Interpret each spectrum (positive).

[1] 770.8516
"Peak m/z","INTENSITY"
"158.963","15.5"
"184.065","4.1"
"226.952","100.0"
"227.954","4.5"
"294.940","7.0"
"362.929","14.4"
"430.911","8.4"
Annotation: Likely salt cluster ion: C11H7O18F6Na10+. (p = 0.90). Observed at 10.6 min.

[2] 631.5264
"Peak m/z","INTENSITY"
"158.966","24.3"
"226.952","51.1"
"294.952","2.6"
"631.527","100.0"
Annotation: Reads as inorganic or metal-containing ion. (p = 0.80). Observed at 10.9 min.

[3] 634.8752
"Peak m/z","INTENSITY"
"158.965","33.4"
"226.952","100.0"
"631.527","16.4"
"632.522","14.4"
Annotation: Reads as inorganic or metal-containing ion. (p = 0.80). Observed at 10.9 min.

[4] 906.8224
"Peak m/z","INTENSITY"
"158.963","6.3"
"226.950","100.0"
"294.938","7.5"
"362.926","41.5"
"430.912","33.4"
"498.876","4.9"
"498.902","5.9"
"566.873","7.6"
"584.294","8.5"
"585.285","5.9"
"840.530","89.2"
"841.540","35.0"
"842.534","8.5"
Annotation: Likely salt cluster ion: C13H13O26Na14+. This scan alone may not settle the call. (p = 0.88). Observed at 11.1 min.

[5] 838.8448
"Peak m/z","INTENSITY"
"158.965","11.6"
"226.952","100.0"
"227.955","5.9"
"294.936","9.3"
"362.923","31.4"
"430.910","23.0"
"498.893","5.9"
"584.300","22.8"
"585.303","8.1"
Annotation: Likely salt cluster ion: C12H8O20F6Na11+. (p = 0.89). Observed at 11.2 min.

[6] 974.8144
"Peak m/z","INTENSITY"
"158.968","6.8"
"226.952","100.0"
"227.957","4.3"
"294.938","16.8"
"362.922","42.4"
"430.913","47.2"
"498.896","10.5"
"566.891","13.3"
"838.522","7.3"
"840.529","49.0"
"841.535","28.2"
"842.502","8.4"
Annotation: Ion formula probably C63H108NO6+. This scan alone may not settle the call. Much of the strong signal is not assigned to this ion. Observed at 11.2 min.

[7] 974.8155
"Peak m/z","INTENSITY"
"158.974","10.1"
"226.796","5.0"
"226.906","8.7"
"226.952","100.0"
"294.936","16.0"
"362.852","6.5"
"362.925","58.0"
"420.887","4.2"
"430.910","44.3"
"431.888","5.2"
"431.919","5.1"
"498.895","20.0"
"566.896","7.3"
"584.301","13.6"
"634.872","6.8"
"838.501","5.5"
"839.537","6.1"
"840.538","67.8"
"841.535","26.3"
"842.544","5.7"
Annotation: Ion formula probably C63H108NO6+. This scan alone may not settle the call. Much of the strong signal is not assigned to this ion. Observed at 11.2 min.

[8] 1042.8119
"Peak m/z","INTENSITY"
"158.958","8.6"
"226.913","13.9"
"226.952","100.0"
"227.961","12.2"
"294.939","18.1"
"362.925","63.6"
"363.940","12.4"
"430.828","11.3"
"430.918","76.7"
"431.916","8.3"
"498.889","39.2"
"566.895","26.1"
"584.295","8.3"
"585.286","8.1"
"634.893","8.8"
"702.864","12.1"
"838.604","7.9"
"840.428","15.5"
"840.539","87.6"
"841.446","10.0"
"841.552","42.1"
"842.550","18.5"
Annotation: Ion formula probably C64H109NNaO8+. This ion alone may not settle the call. Much of the strong signal is not assigned to this ion. Observed at 11.3 min.

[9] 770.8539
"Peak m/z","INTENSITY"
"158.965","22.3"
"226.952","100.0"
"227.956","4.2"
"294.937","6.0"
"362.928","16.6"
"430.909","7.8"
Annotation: Likely salt cluster ion: C11H7O18F6Na10+. This scan alone may not settle the call. (p = 0.88). Observed at 11.7 min.

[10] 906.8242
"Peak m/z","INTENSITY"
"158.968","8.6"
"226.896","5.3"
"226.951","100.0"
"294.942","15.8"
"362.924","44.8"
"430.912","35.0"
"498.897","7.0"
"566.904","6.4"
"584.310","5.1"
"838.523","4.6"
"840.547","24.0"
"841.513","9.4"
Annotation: Likely salt cluster ion: C13H13O26Na14+. (p = 0.90). Observed at 11.7 min.

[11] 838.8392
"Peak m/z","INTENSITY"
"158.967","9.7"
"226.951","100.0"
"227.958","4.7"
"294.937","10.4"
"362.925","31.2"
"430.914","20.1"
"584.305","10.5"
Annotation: Likely salt cluster ion: C12H8O20F6Na11+. (p = 0.89). Observed at 11.7 min.

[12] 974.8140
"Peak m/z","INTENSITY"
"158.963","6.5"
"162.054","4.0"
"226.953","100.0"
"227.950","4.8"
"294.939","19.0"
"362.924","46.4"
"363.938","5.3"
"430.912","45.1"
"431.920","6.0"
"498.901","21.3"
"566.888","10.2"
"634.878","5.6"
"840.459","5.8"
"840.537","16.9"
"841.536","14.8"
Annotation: Likely salt cluster ion: C14H14O28Na15+. (p = 0.65). Observed at 11.8 min.

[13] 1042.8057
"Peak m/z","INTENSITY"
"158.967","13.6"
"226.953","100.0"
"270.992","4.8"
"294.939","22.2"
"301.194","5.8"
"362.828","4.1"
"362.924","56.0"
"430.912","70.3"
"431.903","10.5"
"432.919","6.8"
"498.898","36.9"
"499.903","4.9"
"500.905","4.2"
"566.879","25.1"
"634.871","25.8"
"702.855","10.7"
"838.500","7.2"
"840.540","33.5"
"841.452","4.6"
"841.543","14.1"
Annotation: Likely salt cluster ion: C15H13O28F3Na15+. (p = 0.95). Observed at 11.8 min.

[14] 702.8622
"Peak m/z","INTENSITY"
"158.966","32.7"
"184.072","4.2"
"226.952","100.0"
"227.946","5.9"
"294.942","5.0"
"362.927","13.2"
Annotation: Likely salt cluster ion: C7H14O21P2Na9+. This scan alone may not settle the call. (p = 0.79). Observed at 12.1 min.

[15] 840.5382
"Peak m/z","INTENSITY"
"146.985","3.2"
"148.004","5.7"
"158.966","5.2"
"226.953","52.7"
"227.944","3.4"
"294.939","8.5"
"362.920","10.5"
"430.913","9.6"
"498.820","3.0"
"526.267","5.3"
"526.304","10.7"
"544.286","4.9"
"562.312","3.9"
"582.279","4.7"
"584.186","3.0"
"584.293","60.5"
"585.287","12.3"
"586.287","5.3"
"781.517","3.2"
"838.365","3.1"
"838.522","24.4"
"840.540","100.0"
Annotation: Ion formula probably C45H79NO11P+. This ion alone may not settle the call. Observed at 12.2 min.

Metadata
Source given for the study: animalia
MS platform: maXis
Preparation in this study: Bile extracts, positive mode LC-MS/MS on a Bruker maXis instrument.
Material: bile
Method: positive mode LC-MS/MS, maXis
Study: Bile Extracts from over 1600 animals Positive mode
